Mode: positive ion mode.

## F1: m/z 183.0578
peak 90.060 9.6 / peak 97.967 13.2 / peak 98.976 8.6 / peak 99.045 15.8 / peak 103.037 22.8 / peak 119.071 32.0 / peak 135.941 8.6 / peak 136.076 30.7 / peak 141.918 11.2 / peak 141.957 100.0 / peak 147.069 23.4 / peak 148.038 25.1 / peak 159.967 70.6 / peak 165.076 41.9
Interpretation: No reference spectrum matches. No confident formula. RT 46 s.

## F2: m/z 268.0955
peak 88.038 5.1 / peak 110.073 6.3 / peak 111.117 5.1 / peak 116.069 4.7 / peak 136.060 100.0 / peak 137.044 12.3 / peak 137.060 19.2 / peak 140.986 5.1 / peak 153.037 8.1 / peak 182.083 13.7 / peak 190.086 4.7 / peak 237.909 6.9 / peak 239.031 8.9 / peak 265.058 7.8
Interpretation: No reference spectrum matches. No confident formula. Low-mass fragments fit 111.117 C8H15+, 88.038 C3H6NO2+. RT 55 s.

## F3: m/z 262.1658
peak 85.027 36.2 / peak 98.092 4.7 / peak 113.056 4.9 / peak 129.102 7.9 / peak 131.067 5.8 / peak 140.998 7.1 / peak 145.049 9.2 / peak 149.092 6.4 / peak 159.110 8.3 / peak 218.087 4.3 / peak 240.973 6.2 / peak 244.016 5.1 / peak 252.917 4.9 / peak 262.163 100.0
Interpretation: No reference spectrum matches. Tentative formulas, best first: C12H24NO5+ (24% of fragment height). RT 71 s.

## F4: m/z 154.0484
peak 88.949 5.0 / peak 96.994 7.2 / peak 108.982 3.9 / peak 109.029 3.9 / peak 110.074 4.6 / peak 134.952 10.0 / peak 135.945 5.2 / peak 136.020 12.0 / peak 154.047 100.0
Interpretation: Best ion formula, uncertain: C7H8NO3+. A better scan would help confirm this. RT 95 s.

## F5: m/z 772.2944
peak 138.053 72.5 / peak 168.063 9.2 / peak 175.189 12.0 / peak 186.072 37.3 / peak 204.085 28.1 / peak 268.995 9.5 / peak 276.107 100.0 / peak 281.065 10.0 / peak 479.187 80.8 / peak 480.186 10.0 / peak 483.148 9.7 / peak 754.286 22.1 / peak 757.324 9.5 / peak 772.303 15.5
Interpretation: [M+H]+ of C30H49N3O20; best candidate, uncertain: CC(=O)NC1C(OC2C(CO)OC(O)C(NC(C)=O)C2OC(C)C(=O)O)OC(CO)C(OC2OC(CO)C(O)C(OC(C)C(=O)O)C2NC(C)=O)C1O. RT 136 s.
Possible structures for C30H49N3O20 [M+H]+ (probability): CC(=O)NC1C(OC2C(CO)OC(O)C(NC(C)=O)C2OC(C)C(=O)O)OC(CO)C(OC2OC(CO)C(O)C(OC(C)C(=O)O)C2NC(C)=O)C1O: 0.68 | not listed: 0.32
Peak formulas, by exact mass: m/z 754.286 C30H48N3O19+ (H2O lost) | m/z 483.148 C15H31O17+ | m/z 480.186 C16H34NO15+ | m/z 479.187 C19H31N2O12+ | m/z 281.065 C13H13O7+ | m/z 276.107 C11H18NO7+ | m/z 268.995 C3H9O14+ | m/z 204.085 C8H14NO5+ | m/z 186.072 C3H12N3O6+ | m/z 168.063 C8H10NO3+ | m/z 138.053 C7H8NO2+

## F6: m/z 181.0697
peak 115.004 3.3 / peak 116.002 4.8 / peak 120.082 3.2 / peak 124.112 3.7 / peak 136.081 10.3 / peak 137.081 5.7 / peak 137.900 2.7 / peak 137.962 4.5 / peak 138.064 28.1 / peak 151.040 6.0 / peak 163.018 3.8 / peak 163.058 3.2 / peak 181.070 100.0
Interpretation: Best ion formula, uncertain: C7H9N4O2+. A better scan would help confirm this. RT 139 s.

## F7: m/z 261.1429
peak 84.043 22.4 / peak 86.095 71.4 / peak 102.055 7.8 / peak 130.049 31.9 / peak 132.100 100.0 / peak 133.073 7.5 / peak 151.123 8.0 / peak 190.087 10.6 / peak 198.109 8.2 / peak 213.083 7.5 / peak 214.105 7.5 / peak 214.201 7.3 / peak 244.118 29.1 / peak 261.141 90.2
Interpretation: Tentatively gamma-Glutamylleucine, CC(C)CC(NC(=O)CCC(N)C(=O)O)C(=O)O or a related isomer (C11H20N2O5, [M+H]+). Class: Carboxylic acids and derivatives. RT 144 s.
Possible structures for C11H20N2O5 [M+H]+ (probability): gamma-Glutamylleucine, CC(C)CC(NC(=O)CCC(N)C(=O)O)C(=O)O: 0.32 | gamma-Glu-Ile, CCC(C)C(NC(=O)CCC(N)C(=O)O)C(=O)O: 0.15 | 2-[[(4S)-4-amino-4-carboxybutanoyl]amino]hexanoic acid, CCCCC(NC(=O)CCC(N)C(=O)O)C(=O)O: 0.08 | not listed: 0.45
Peak formulas, by exact mass: m/z 261.141 precursor | m/z 244.118 C11H18NO5+ (NH3 lost) | m/z 214.105 C10H16NO4+ (CH5NO lost) | m/z 198.109 C10H16NO3+ (CH5NO2 lost) | m/z 151.123 C9H15N2+ | m/z 132.100 C6H14NO2+ | m/z 130.049 C5H8NO3+ | m/z 102.055 C4H8NO2+ | m/z 86.095 C5H12N+ | m/z 84.043 C4H6NO+

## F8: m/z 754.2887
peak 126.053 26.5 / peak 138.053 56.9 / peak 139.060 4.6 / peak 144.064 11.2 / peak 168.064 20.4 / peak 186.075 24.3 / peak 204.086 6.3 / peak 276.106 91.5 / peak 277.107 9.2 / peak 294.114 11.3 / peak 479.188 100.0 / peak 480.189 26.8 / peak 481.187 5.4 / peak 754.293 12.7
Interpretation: Tentatively CC(=O)NC1C(OC2C(CO)OC(O)C(NC(C)=O)C2OC(C)C(=O)O)OC(CO)C(OC2OC(CO)C(O)C(OC(C)C(=O)O)C2NC(C)=O)C1O or a related isomer (C30H49N3O20, [M+H-H2O]+). Class: Organooxygen compounds. RT 148 s.
Possible structures for C30H49N3O20 [M+H-H2O]+ (probability): CC(=O)NC1C(OC2C(CO)OC(O)C(NC(C)=O)C2OC(C)C(=O)O)OC(CO)C(OC2OC(CO)C(O)C(OC(C)C(=O)O)C2NC(C)=O)C1O: 0.23 | not listed: 0.77
Peak formulas, by exact mass: m/z 294.114 C11H20NO8+ | m/z 276.106 C11H18NO7+ | m/z 204.086 C8H14NO5+ | m/z 186.075 C8H12NO4+ | m/z 168.064 C8H10NO3+ | m/z 144.064 C6H10NO3+ | m/z 139.060 C4H11O5+ | m/z 138.053 C7H8NO2+ | m/z 126.053 C6H8NO2+

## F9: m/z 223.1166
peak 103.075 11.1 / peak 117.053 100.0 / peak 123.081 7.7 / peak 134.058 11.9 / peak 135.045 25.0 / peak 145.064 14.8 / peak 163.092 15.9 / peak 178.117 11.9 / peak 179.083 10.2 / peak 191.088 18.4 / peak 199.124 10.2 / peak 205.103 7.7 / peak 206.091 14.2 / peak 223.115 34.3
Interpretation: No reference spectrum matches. Tentative formulas, best first: C9H19O6+ (42% of fragment height); C8H16N4NaO2+ (56% of fragment height); C10H15N4O2+ (49% of fragment height). The first would be C9H18O6 as [M+H]+. Under C9H19O6+: assigned ions: 191.088 C8H15O5+, 123.081 C8H11O+, 117.053 C5H9O3+, 103.075 C5H11O2+. Losses from the precursor: CH4O to 191.088. RT 154 s.

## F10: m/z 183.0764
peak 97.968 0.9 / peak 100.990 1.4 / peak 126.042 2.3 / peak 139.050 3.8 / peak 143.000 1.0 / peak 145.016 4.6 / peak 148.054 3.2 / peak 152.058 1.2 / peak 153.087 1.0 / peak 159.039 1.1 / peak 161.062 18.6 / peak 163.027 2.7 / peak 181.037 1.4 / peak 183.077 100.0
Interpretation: Best ion formula, uncertain: C11H12NaO+. This ion alone may not settle the call. RT 161 s.

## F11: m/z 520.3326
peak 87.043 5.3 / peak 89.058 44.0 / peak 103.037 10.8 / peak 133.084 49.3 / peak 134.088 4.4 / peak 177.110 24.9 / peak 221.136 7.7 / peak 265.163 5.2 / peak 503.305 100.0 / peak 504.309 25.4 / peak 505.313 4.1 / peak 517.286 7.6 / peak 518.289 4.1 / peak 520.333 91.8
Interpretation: Likely undecaethylene glycol, OCCOCCOCCOCCOCCOCCOCCOCCOCCOCCOCCO (C22H46O12, [M+NH4]+). Class: Organooxygen compounds. RT 184 s.
Possible structures for C22H46O12 [M+NH4]+ (probability): undecaethylene glycol, OCCOCCOCCOCCOCCOCCOCCOCCOCCOCCOCCO: 0.86 | not listed: 0.14
Peak formulas, by exact mass: m/z 520.333 precursor | m/z 503.305 C22H47O12+ (NH3 lost) | m/z 265.163 C12H25O6+ | m/z 221.136 C10H21O5+ | m/z 177.110 C8H17O4+ | m/z 133.084 C6H13O3+ | m/z 103.037 C4H7O3+ | m/z 89.058 C4H9O2+ | m/z 87.043 C4H7O2+

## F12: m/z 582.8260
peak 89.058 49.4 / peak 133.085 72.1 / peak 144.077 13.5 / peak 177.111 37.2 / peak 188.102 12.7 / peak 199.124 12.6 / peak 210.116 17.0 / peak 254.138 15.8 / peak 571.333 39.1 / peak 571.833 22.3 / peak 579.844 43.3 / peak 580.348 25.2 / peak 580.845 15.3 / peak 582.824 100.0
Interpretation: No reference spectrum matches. No confident formula. Low-mass fragments fit 89.058 C4H9O2+. Commonly read as 89.058 (polyethylene glycol unit), though other structures fit. RT 226 s.

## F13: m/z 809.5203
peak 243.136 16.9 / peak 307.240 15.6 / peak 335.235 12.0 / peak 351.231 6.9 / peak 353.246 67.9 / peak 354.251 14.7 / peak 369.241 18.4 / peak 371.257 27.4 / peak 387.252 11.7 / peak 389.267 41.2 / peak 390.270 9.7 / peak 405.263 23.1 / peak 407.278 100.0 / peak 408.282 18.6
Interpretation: Tentatively 3a-7,12-diketo-cholanic-acid, CC(CCC(=O)O)C1CCC2C3C(=O)CC4CC(O)CCC4(C)C3CC(=O)C12C or a related isomer (C24H36O5, [2M+H]+). This ion alone may not settle the call. RT 274 s.
Peak formulas, by exact mass: m/z 407.278 C24H39O5+ | m/z 405.263 C24H37O5+ | m/z 389.267 C24H37O4+ | m/z 387.252 C24H35O4+ | m/z 371.257 C24H35O3+ | m/z 369.241 C24H33O3+ | m/z 353.246 C24H33O2+ | m/z 335.235 C24H31O+ | m/z 307.240 C23H31+ | m/z 243.136 C16H19O2+

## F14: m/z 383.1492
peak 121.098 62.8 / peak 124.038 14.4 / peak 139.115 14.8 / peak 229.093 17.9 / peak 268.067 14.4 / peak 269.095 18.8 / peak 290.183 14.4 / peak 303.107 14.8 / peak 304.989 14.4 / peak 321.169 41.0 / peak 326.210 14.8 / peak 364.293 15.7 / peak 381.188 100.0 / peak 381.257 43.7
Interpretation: Best ion formula, uncertain: C22H24ClN2O2+. A better scan would help confirm this. RT 285 s.

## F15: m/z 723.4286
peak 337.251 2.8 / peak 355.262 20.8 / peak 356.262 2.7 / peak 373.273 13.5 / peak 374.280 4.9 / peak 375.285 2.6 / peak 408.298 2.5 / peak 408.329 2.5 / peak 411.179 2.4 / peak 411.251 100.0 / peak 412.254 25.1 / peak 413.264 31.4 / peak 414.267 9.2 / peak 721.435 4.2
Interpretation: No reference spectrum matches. No confident formula. RT 320 s.

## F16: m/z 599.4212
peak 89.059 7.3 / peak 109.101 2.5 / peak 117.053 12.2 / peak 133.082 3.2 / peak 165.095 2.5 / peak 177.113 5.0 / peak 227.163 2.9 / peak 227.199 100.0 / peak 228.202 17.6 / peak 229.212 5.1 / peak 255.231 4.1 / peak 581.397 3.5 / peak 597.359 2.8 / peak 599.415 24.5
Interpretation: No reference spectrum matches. No confident formula. Low-mass fragments fit 117.053 C5H9O3+, 89.059 C4H9O2+. RT 408 s.

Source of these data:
Organism: Homo sapiens
MS platform: maXis
Study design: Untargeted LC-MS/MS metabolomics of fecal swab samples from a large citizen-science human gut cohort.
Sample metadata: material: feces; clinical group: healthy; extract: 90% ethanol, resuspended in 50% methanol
Data set: AmericanGut3K dataset
MassIVE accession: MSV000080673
